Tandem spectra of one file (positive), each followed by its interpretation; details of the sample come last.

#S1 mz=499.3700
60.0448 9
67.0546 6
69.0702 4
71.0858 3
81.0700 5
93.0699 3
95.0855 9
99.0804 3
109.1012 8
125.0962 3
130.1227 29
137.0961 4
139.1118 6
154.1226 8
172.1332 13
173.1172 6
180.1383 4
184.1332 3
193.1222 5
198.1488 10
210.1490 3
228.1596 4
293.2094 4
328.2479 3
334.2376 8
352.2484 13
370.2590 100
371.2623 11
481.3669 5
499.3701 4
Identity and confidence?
Fragments with one fitting formula: 109.1012 C8H13+, 95.0855 C7H11+, 67.0546 C5H7+, 60.0448 C2H6NO+. RT 3.2 min.

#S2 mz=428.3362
55.0547 11 C4H7+
60.0448 9 C2H6NO+
67.0545 12 C5H7+
71.0858 22 C5H11+
81.0700 12 C6H9+
83.0856 16 C6H11+
95.0855 10 C7H11+
97.1012 14 C7H13+
98.0965 17 C6H12N+
99.0804 20 C6H11O+
100.1120 42 C6H14N+
109.1012 16 C8H13+
112.1121 41 C7H14N+
124.0757 29 C7H10NO+
125.0961 18 C8H13O+
126.1277 15 C8H16N+
128.1433 19 C8H18N+
139.1117 27 C9H15O+
142.1227 89 C8H16NO+
144.1019 11 C7H14NO2+
144.1383 17 C8H18NO+
155.1068 13 C9H15O2+
172.1332 11 C9H18NO2+
173.1174 24 C9H17O3+
193.1224 18 C12H17O2+
210.1852 27 C13H24NO+
211.1330 38 C12H19O3+
224.2010 16 C14H26NO+
226.2167 11 C14H28NO+
238.1801 48 C14H24NO2+ (loss of C10H22O3)
242.2122 26 C14H28NO2+ (loss of C10H18O3)
293.2108 31
298.2371 14 C17H32NO3+ (loss of C7H14O2)
314.2332 16 C17H32NO4+ (loss of C7H14O)
410.3329 14
428.3392 100 C24H46NO5+ (precursor)
Best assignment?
Ion formula probably C24H46NO5+. RT 3.2 min.

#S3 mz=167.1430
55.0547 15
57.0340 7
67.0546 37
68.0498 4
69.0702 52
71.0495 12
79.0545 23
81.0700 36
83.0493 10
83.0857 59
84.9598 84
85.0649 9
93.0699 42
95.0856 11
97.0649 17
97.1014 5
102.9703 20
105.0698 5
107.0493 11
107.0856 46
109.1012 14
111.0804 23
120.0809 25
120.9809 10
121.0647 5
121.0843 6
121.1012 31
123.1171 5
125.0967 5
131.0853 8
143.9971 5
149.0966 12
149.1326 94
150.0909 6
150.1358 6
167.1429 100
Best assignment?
Neutral losses: H2O to 149.1326, C4H8 to 111.0804. Fragments with one fitting formula: 149.1326 C11H17+, 125.0967 C8H13O+, 123.1171 C9H15+, 109.1012 C8H13+, 107.0856 C8H11+, 97.1014 C7H13+, 95.0856 C7H11+, 93.0699 C7H9+, 85.0649 C5H9O+, 83.0857 C6H11+, 83.0493 C5H7O+, 81.0700 C6H9+, 79.0545 C6H7+, 71.0495 C4H7O+, 69.0702 C5H9+, 67.0546 C5H7+, 57.0340 C3H5O+, 55.0547 C4H7+. RT 3.1 min.

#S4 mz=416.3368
60.0448 6 C2H6NO+
71.0858 3
74.0603 4
130.1227 100 C7H16NO+
131.1261 3
200.2009 10 C12H26NO+
230.1776 7
230.2115 62 C13H28NO2+ (loss of C10H18O3)
231.2148 4
272.2217 7 C15H30NO3+ (loss of C8H16O2)
398.3266 6 C23H44NO4+ (loss of H2O)
416.3374 31 C23H46NO5+ (precursor)
Which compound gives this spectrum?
Likely formula C23H45NO5 ([M+H]+, ion C23H46NO5+). A better scan would help confirm this. RT 3.1 min.

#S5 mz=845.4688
70.0655 47 C4H8N+
72.0811 51 C4H10N+
86.0965 52 C5H12N+
112.0870 33 C5H10N3+
114.0915 29 C6H12NO+
115.0866 49 C5H11N2O+
120.0808 37 C8H10N+
128.1071 78 C7H14NO+
128.1433 6 C8H18N+
130.0655 4 C9H8N+
140.0811 5 C6H10N3O+
142.0863 53 C7H12NO2+
156.1021 100 C8H14NO2+
157.1070 6
159.0922 5 C10H11N2+
166.0861 4
188.0706 15 C11H10NO2+
205.0968 5 C11H13N2O2+
211.1556 27 C10H19N4O+
219.1494 5 C13H19N2O+
225.1711 10 C11H21N4O+
231.1141 8 C13H15N2O2+
239.1505 7 C11H19N4O2+
253.1656 6
281.1610 13
284.2075 8 C13H26N5O2+
293.2117 7 C18H29O3+
295.1762 24
298.1863 8
312.2021 25
330.1811 5 C18H24N3O3+
366.2491 9
383.2783 6
394.2455 10
659.3901 5
845.4665 11 C43H61N10O8+ (precursor)
Identity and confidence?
Tentatively Malpinin B, CC=C(NC(=O)C(Cc1ccccc1)NC(=O)C(NC(=O)C(CCCNC(=N)N)NC(=O)C(CC(C)C)NC(C)=O)C(C)C)C(=O)NC(Cc1c[nH]c2ccccc12)C(=O)O or a related isomer (C43H60N10O8, [M+H]+). RT 3.1 min.
Candidates for C43H60N10O8 [M+H]+, with the chance of each: Malpinin B, CC=C(NC(=O)C(Cc1ccccc1)NC(=O)C(NC(=O)C(CCCNC(=N)N)NC(=O)C(CC(C)C)NC(C)=O)C(C)C)C(=O)NC(Cc1c[nH]c2ccccc12)C(=O)O, p=30%; Malpinin C, CC=C(NC(=O)C(Cc1ccccc1)NC(=O)C(CC(C)C)NC(=O)C(CCCN=C(N)N)NC(=O)C(NC(C)=O)C(C)C)C(=O)NC(Cc1c[nH]c2ccccc12)C(=O)O, p=22%; other, p=48%

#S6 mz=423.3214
67.0556 1
71.0868 1
79.0555 1
81.0711 1
83.0867 1
86.0976 1
93.0711 1
95.0868 1
97.1025 1
99.0817 1
107.0868 1
109.1013 1 C8H13+
113.0345 2 C4H5N2O2+
127.0503 1 C5H7N2O2+
128.0707 1 C6H10NO2+
139.1120 1 C9H15O+
153.0406 2
154.0448 1
165.1388 1 C10H17N2+
235.2168 4 C15H27N2+ (loss of C9H16O4)
250.1469 2
251.2116 1 C15H27N2O+ (loss of C9H16O3)
262.1102 1
264.1953 1 C16H26NO2+ (loss of C8H17NO2)
317.2236 1
335.2330 5 C19H31N2O3+ (loss of C5H12O)
353.2447 5 C19H33N2O4+ (loss of C5H10)
371.2580 1
387.3026 1 C24H39N2O2+ (loss of 2 H2O)
404.2368 1
405.2325 1
405.3121 13 C24H41N2O3+ (loss of H2O)
406.3138 1
423.3223 100 C24H43N2O4+ (precursor)
Which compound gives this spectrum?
Ion formula probably C24H43N2O4+. RT 3.2 min.

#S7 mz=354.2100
55.0547 1
60.0449 1
67.0546 2 C5H7+
69.0701 1 C5H9+
71.0858 2 C5H11+
79.0545 1 C6H7+
81.0700 3 C6H9+
83.0856 1
93.0699 2 C7H9+
95.0856 2 C7H11+
97.1013 1 C7H13+
99.0804 1 C6H11O+
105.0699 1
107.0854 2 C8H11+
109.1013 2 C8H13+
119.0854 1 C9H11+
121.1013 1
125.0960 1 C8H13O+
126.1278 1 C8H16N+
128.1433 1
133.1011 1 C10H13+
147.1168 2 C11H15+
154.1224 1
159.1171 2 C12H15+ (loss of C7H17NO3S)
161.1326 1 C12H17+ (loss of C7H15NO3S)
168.0477 1
259.2054 1 C18H27O+ (loss of CH5NO2S)
276.2320 4 C18H30NO+ (loss of CH2O2S)
277.2152 3 C18H29O2+ (loss of CH3NOS)
294.2422 17 C18H32NO2+ (loss of COS)
308.2026 2 C18H30NOS+ (loss of CH2O2)
335.2707 1
336.1986 31 C19H30NO2S+ (loss of H2O)
336.2526 1
337.2024 3
354.2092 100 C19H32NO3S+ (precursor)
Which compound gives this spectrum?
Ion formula probably C19H32NO3S+. RT 3.1 min.

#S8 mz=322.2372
67.0553 1
69.0709 1
71.0865 1
79.0545 1 C6H7+
81.0701 1 C6H9+
83.0857 1
91.0541 1
93.0697 1 C7H9+
95.0854 1 C7H11+
97.1012 1
99.0806 1
105.0699 1 C8H9+
107.0855 1 C8H11+
109.1012 1
119.0856 1 C9H11+
121.1013 1
122.0598 1
133.1011 1
136.0756 1 C8H10NO+ (loss of C11H22O2)
151.1240 1
152.1068 1
179.1306 1
192.1381 1
206.1176 5 C12H16NO2+ (loss of C7H16O)
262.2159 2 C17H28NO+ (loss of C2H4O2)
272.1997 1
275.2111 1
276.1924 1
286.1792 2
290.2110 19 C18H28NO2+ (loss of CH4O)
291.2150 2
303.2057 4
304.1904 3
304.2248 1
305.2578 2
322.2372 100 C19H32NO3+ (precursor)
What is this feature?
Likely formula C19H31NO3 ([M+H]+, ion C19H32NO3+). RT 3.2 min.

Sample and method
Source given for the study: environmental samples
Acquired on: Q Exactive
Preparation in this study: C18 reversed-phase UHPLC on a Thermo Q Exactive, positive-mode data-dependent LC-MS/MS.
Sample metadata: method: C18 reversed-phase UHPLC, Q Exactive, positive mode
Data set: EMP 500 Metabolomics
